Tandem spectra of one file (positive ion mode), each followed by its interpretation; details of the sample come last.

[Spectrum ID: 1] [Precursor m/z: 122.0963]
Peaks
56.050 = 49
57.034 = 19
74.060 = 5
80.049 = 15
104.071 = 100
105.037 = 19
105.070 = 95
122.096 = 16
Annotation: The ion is C8H12N+. Confidence 0.99. The spectrum may be mixed. It comes off at 178 s. Collision energy 40.
Fragment ions: 56.050 C3H6N+ | 80.049 C5H6N+ | 105.070 C8H9+ | 122.096 C8H12N+ (precursor)
Possible structures for C8H11N [M+H]+ (probability): Phenethylamine, NCCc1ccccc1: 26% | other: 74%

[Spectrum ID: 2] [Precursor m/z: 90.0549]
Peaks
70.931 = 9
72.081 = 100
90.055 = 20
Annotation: Ion formula probably C3H8NO2+. A better scan would help confirm this. Much of the strong signal is not assigned to this ion. It comes off at 182 s. Collision energy 40.

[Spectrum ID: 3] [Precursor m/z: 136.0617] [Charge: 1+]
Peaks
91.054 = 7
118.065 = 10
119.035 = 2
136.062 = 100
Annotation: The ion is C5H6N5+. It comes off at 183 s. Collision energy 40.

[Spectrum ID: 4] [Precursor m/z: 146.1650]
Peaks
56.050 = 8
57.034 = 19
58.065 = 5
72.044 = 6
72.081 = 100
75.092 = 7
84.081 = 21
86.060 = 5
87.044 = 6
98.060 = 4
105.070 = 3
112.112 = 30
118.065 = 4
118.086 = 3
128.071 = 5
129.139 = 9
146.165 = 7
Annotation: Tentatively spermidine, NCCCCNCCCN (C7H19N3, [M+H]+). Confidence 0.53. The spectrum may be mixed. It comes off at 185 s. Collision energy 40.
Fragment ions: 56.050 C3H6N+ | 58.065 C3H8N+ | 72.081 C4H10N+ | 75.092 C3H11N2+ | 129.139 C7H17N2+ | 146.165 C7H20N3+ (precursor)
Possible structures for C7H19N3 [M+H]+ (probability): spermidine, NCCCCNCCCN: 53% | other: 47%

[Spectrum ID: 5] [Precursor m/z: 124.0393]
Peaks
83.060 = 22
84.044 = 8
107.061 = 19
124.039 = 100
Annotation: Ion formula probably C6H6NO2+. The spectrum may be mixed. It comes off at 185 s. Collision energy 40.

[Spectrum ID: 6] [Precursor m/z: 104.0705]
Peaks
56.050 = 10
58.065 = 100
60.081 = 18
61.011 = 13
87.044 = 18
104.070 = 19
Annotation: Ion C4H10NO2+, likely [M+H]+ of C4H9NO2; structure open. Confidence 0.84. The spectrum may be mixed. It comes off at 187 s. Collision energy 40.
Fragment ions: 56.050 C3H6N+ | 58.065 C3H8N+ | 60.081 C3H10N+ | 87.044 C4H7O2+ | 104.070 C4H10NO2+ (precursor)
Possible structures (probability): 2-aminobutyric acid, CCC(N)C(=O)O as [M+H]+: 30% | gamma-Butyrolactone, O=C1CCCO1 as [M+NH4]+: 3% | other: 67%

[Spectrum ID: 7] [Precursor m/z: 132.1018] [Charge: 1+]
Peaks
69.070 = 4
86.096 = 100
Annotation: Ion C6H14NO2+, likely [M+H]+ of C6H13NO2; structure open. Confidence 0.82. It comes off at 192 s. Collision energy 40.
Fragment ions: 86.096 C5H12N+
Possible structures for C6H13NO2 [M+H]+ (probability): Norleucine, CCCCC(N)C(=O)O: 30% | Leucine, CC(C)CC(N)C(=O)O: 13% | Isoleucine, CCC(C)C(N)C(=O)O: 3% | other: 54%

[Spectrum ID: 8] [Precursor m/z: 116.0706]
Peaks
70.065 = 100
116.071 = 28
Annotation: Tentatively Proline, O=C(O)C1CCCN1 or a related isomer (C5H9NO2, [M+H]+). Class: Carboxylic acids and derivatives. Confidence 0.55. It comes off at 195 s. Collision energy 40.
Fragment ions: 70.065 C4H8N+ | 116.071 C5H10NO2+ (precursor)
Possible structures for C5H9NO2 [M+H]+ (probability): Proline, O=C(O)C1CCCN1: 46% | other: 54%

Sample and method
Species: Mus musculus
Acquired on: Thermo Q Exactive Orbitrap
Preparation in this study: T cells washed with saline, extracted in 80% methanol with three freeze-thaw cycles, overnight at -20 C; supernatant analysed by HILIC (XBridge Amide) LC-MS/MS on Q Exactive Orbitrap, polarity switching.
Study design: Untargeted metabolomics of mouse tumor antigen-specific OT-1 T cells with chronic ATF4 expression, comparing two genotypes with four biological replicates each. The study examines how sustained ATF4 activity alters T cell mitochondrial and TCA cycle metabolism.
Extract: 80% methanol
Material: T cells
Sample: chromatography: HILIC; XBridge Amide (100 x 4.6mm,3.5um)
